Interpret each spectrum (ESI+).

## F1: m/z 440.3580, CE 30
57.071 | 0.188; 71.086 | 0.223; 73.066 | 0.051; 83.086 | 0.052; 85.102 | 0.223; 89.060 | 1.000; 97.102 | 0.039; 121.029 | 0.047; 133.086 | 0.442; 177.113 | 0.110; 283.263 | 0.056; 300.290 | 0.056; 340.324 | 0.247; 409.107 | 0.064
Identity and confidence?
Ion C22H50NO7+, likely [M+NH4]+ of C22H46O7; structure open. Likely class: Organooxygen compounds. Eluted at 16.5 min.
Annotated peaks: 57.071 = C4H9+; 71.086 = C5H11+; 73.066 = C4H9O+; 83.086 = C6H11+; 85.102 = C6H13+; 89.060 = C4H9O2+; 121.029 = C7H5O2+; 133.086 = C6H13O3+; 177.113 = C8H17O4+
Possible structures for C22H46O7 [M+NH4]+ (probability): CCCCCCCCCCOCCOCCOCCOCCOCCOCCO: 43%; not listed: 57%

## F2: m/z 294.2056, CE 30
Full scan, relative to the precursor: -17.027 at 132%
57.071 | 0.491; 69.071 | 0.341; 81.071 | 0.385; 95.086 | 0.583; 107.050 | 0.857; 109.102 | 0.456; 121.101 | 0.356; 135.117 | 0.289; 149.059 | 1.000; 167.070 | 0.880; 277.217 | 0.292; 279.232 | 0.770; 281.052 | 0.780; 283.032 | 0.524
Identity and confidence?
Tentative composition C17H28NO3+. Eluted at 16.0 min.
Annotated peaks: 57.071 = C4H9+; 69.071 = C5H9+; 81.071 = C6H9+; 95.086 = C7H11+; 107.050 = C7H7O+; 109.102 = C8H13+; 121.101 = C9H13+; 135.117 = C10H15+; 149.059 = C9H9O2+; 167.070 = C9H11O3+

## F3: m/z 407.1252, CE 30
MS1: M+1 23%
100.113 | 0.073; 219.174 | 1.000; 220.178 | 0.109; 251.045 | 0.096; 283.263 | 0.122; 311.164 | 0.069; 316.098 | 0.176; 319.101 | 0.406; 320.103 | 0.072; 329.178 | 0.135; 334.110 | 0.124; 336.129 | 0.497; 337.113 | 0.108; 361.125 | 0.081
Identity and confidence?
Small ions: 100.113 C6H14N+. Eluted at 15.7 min.

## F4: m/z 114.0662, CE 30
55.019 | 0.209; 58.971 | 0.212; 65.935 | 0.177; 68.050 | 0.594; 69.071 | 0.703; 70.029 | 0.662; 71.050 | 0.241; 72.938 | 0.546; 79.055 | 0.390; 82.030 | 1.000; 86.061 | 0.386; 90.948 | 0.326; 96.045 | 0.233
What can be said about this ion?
Tentative composition C4H8N3O+. This spectrum alone may not be enough to confirm it. Eluted at 26.8 min.

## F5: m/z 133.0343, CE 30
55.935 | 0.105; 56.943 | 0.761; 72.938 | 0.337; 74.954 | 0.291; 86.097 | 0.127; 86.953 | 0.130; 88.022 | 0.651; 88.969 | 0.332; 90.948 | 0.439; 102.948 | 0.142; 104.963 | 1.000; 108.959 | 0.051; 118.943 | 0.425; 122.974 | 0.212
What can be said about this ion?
Likely inorganic or metal-containing ion. Eluted at 19.7 min.

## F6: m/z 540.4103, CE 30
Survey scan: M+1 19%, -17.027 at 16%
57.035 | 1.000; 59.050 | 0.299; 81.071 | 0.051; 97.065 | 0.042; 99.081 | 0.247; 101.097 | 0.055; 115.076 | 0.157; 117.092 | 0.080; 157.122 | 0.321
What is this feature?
Ion C27H58NO9+, likely [M+NH4]+ of C27H54O9; structure open. Likely class: Organooxygen compounds. Eluted at 15.9 min.
Annotated peaks: 57.035 = C3H5O+; 59.050 = C3H7O+; 81.071 = C6H9+; 97.065 = C6H9O+; 99.081 = C6H11O+; 101.097 = C6H13O+; 115.076 = C6H11O2+; 117.092 = C6H13O2+; 157.122 = C9H17O2+
Possible structures for C27H54O9 [M+NH4]+ (probability): C=CCOCC(C)OCC(C)OCC(C)OCC(C)OCC(C)OCC(C)OCC(C)OCC(C)O (in silico): 19%; C=CCOC(C)COC(C)COC(C)COC(C)COC(C)COC(C)COC(C)COC(C)CO (in silico): 3%; not listed: 78%

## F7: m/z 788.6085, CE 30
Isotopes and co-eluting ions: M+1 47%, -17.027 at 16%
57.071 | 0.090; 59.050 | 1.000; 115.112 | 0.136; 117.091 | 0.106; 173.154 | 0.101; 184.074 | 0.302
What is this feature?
Small ions: 173.154 C10H21O2+, 117.091 C6H13O2+, 115.112 C7H15O+. Eluted at 18.0 min.

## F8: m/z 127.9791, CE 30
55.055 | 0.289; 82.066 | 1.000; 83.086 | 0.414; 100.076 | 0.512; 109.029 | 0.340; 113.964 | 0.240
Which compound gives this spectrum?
No annotation. Eluted at 21.1 min.

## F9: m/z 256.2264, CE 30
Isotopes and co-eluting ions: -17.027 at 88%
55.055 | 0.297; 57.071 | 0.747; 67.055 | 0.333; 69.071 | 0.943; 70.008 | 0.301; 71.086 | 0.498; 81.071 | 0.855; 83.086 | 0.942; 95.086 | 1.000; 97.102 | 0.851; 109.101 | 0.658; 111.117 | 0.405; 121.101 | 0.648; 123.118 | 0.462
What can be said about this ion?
Ion C15H30NO2+, likely [M+NH4]+ of C15H26O2; structure open. Eluted at 16.6 min.
Annotated peaks: 55.055 = C4H7+; 57.071 = C4H9+; 67.055 = C5H7+; 69.071 = C5H9+; 71.086 = C5H11+; 81.071 = C6H9+; 83.086 = C6H11+; 95.086 = C7H11+; 97.102 = C7H13+; 109.101 = C8H13+; 111.117 = C8H15+; 121.101 = C9H13+; 123.118 = C9H15+

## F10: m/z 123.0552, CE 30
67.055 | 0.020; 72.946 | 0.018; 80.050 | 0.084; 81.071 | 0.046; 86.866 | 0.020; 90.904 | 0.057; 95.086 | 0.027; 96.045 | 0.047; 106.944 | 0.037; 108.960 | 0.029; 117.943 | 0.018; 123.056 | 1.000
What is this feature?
Tentative composition C6H7N2O+. May be an in-source fragment. Eluted at 17.7 min.

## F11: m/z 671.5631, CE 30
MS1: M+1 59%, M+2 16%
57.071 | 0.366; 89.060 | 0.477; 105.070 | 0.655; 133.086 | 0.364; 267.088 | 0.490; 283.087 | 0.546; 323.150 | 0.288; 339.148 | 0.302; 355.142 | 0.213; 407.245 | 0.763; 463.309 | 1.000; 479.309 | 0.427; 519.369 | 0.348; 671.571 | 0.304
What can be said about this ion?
Tentative composition C40H79O5S+. This spectrum alone may not be enough to confirm it. Much of the strong signal is not assigned to this ion. Eluted at 16.9 min.

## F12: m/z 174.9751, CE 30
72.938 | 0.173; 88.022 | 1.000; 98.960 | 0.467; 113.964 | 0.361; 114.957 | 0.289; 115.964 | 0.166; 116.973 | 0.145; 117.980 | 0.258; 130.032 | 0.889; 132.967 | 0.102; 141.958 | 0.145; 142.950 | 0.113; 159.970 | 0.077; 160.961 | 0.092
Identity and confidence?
Likely inorganic or metal-containing ion. The spectrum may be mixed. Eluted at 18.7 min.

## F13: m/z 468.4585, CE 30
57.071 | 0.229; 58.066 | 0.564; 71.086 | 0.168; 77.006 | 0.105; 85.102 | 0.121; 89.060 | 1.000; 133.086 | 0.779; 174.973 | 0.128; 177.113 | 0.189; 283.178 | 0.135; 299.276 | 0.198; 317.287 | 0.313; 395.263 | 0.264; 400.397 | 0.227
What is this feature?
Small ions: 133.086 C6H13O3+, 89.060 C4H9O2+, 85.102 C6H13+, 71.086 C5H11+. Eluted at 17.4 min.

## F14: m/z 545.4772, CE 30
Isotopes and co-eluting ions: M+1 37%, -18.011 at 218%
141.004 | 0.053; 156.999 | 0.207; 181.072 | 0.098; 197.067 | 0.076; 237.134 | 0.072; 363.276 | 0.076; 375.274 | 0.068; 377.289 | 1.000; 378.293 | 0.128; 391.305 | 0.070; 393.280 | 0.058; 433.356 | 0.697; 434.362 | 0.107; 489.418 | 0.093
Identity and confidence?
Unassigned. Eluted at 18.3 min.

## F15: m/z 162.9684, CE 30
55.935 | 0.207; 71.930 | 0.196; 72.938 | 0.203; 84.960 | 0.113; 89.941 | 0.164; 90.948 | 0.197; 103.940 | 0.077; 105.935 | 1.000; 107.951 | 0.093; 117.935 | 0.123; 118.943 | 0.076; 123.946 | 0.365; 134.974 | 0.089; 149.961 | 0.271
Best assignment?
Likely inorganic or metal-containing ion. Eluted at 21.6 min.

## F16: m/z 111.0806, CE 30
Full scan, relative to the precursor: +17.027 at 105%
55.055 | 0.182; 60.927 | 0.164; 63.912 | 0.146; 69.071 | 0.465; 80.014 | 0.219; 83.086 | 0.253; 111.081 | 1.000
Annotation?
Ion C7H11O+, likely [M+H]+ of C7H10O; structure open. Eluted at 16.4 min.
Annotated peaks: 55.055 = C4H7+ (C3H4O lost); 69.071 = C5H9+ (C2H2O lost); 83.086 = C6H11+ (CO lost); 111.081 = C7H11O+ (precursor)

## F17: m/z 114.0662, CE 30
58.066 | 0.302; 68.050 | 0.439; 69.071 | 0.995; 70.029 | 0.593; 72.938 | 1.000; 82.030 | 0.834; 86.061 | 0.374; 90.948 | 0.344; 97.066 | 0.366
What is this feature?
Tentative composition C4H8N3O+. This spectrum alone may not be enough to confirm it. Eluted at 29.5 min.

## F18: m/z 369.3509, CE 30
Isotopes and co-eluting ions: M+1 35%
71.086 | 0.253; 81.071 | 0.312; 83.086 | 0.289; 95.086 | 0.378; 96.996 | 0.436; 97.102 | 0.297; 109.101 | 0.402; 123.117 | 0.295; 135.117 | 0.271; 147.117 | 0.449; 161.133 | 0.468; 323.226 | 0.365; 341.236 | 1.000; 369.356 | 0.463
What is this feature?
Tentative composition C27H45+. Likely class: Steroids and steroid derivatives. Eluted at 18.4 min.
Annotated peaks: 71.086 = C5H11+; 81.071 = C6H9+; 83.086 = C6H11+; 95.086 = C7H11+; 97.102 = C7H13+; 109.101 = C8H13+; 123.117 = C9H15+; 135.117 = C10H15+; 147.117 = C11H15+; 161.133 = C12H17+; 369.356 = C27H45+ (precursor)

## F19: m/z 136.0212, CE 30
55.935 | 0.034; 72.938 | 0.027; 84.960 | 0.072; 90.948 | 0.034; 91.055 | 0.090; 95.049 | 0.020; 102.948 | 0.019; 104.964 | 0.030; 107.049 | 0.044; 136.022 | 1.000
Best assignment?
Unknown. Eluted at 19.7 min.

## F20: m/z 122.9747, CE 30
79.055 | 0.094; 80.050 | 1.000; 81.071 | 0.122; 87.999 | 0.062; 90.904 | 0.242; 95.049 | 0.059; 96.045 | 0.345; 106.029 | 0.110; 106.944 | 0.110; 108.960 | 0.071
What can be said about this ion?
No annotation. Eluted at 19.0 min.

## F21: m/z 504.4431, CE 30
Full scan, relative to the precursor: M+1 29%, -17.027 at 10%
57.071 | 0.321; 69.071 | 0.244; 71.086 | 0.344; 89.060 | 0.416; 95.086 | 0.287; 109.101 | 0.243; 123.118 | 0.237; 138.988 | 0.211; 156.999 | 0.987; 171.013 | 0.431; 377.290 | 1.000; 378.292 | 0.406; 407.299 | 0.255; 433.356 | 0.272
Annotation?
Small ions: 109.101 C8H13+, 95.086 C7H11+, 89.060 C4H9O2+, 71.086 C5H11+, 69.071 C5H9+. Eluted at 18.0 min.

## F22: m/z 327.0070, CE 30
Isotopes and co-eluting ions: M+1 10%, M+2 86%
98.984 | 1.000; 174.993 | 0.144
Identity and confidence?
Tentative composition C9H19Cl3O4P+. Eluted at 19.7 min.
Possible structures for C9H18Cl3O4P [M+H]+ (probability): Tris(2-chloropropyl) phosphate, CC(Cl)COP(=O)(OCC(C)Cl)OCC(C)Cl: 30%; not listed: 70%

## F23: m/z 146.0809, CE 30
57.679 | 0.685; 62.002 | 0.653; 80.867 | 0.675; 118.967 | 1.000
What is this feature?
The ion is C6H12NO3+. A better scan would help confirm this. Much of the strong signal is not assigned to this ion. Eluted at 21.8 min.

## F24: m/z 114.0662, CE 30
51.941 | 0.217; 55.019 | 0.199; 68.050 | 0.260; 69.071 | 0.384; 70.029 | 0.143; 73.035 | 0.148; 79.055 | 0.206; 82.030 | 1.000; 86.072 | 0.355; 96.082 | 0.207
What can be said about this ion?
Tentative composition C4H8N3O+. Eluted at 19.2 min.

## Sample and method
Sample origin: Homo sapiens
Mass spectrometer: Agilent 6545 QTOF
This injection: genotype: KDM2B knockdown (shKDM2B); extract: 80% methanol; strain: MDA-MB-231; material: breast cancer cells; chromatography: Reversed phase; Agilent InfityLab Poroshell 120 SB-C18 (100 x 2.1mm, 2.7um)
Title: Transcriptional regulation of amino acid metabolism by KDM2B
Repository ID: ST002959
